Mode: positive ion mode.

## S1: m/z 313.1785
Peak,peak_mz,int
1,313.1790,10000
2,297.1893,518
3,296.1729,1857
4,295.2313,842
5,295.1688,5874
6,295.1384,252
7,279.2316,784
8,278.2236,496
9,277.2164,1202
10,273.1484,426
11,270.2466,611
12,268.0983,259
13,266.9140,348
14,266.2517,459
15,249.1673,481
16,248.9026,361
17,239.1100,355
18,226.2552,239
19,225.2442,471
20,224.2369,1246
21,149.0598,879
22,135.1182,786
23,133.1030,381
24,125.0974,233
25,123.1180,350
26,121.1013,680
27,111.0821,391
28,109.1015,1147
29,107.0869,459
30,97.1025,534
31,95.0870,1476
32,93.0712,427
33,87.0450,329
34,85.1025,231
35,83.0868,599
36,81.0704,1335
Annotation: Ion formula probably C20H25O3+. This spectrum alone may not be enough to confirm it. (p = 0.76). RT 3.2 min.
Peak formulas, by exact mass: 81.0704 C6H9+ | 87.0450 C4H7O2+ | 109.1015 C8H13+ | 121.1013 C9H13+ | 149.0598 C9H9O2+ | 273.1484 C17H21O3+ | 295.1688 C20H23O2+ | 313.1790 C20H25O3+ precursor

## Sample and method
Species: Rothia sp.
MS platform: Q-Exactive
Study design: Non-targeted LC-MS/MS profiling of methanol extracts from two Rothia isolates, with an agar blank, to look at their metabolites including valinomycin. The design compares two isolates.
Preparation in this study: Methanol extracts of Rothia isolates analysed by non-targeted LC-MS/MS on a Q-Exactive.
Run details: strain: isolate 4; extract: methanol
Project: Rothia Isolates
